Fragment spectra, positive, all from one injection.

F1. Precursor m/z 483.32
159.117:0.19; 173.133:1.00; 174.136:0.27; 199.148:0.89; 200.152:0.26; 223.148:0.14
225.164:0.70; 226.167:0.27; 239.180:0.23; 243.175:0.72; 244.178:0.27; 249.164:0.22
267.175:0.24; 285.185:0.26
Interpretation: Fragments with one fitting formula: 173.133 C13H17+, 159.117 C12H15+. No formula scored well. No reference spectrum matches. RT = 2668 s

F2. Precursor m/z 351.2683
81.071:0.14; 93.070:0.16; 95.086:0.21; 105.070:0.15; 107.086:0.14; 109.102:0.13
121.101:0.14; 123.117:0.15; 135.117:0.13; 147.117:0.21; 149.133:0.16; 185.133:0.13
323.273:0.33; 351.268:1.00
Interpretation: Fragments with one fitting formula: 149.133 C11H17+, 147.117 C11H15+, 135.117 C10H15+, 123.117 C9H15+, 121.101 C9H13+, 109.102 C8H13+, 107.086 C8H11+, 105.070 C8H9+, 95.086 C7H11+, 93.070 C7H9+. No formula scored well. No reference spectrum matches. RT = 2669 s

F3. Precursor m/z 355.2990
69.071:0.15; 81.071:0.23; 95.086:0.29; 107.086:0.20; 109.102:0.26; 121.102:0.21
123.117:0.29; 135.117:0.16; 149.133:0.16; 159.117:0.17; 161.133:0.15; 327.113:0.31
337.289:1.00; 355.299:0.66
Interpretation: Fragments with one fitting formula: 161.133 C12H17+, 159.117 C12H15+, 149.133 C11H17+, 135.117 C10H15+, 123.117 C9H15+, 121.102 C9H13+, 109.102 C8H13+, 107.086 C8H11+, 95.086 C7H11+. No formula scored well. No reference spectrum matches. RT = 2670 s

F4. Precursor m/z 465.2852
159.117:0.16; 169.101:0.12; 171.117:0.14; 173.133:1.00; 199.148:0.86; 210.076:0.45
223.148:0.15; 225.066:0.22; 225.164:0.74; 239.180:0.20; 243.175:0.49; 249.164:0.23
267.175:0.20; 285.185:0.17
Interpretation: Fragments with one fitting formula: 173.133 C13H17+, 171.117 C13H15+, 169.101 C13H13+, 159.117 C12H15+. No formula scored well. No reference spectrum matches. RT = 2673 s

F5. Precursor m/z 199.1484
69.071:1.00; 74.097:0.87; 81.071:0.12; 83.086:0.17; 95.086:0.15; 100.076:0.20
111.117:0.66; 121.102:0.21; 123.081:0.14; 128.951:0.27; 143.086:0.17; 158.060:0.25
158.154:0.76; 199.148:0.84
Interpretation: Fragments with one fitting formula: 143.086 C11H11+, 121.102 C9H13+. No formula scored well. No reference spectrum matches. RT = 2675 s

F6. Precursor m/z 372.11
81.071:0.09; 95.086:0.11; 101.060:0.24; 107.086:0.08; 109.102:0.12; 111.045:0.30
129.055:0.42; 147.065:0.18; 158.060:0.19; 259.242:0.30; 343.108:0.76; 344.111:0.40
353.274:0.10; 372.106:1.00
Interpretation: Fragments with one fitting formula: 147.065 C6H11O4+, 129.055 C6H9O3+, 111.045 C6H7O2+, 109.102 C8H13+, 107.086 C8H11+, 101.060 C5H9O2+, 95.086 C7H11+. No formula scored well. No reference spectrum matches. RT = 2678 s

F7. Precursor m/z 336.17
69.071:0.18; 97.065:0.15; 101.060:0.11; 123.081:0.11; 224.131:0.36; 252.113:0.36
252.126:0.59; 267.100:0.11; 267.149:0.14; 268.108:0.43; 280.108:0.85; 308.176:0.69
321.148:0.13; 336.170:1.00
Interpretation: Fragments with one fitting formula: 123.081 C8H11O+, 101.060 C5H9O2+, 97.065 C6H9O+. No formula scored well. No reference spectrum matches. RT = 2678 s

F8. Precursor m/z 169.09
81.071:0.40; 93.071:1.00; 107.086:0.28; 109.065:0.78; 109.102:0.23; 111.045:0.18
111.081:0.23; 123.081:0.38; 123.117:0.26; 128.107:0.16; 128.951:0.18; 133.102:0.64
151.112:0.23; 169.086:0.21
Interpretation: No formula scored well. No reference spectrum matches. RT = 2679 s

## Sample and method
Organism or sample type: Aspergillus terreus
MS platform: Q Exactive
Dataset: FAC-MS A terreus
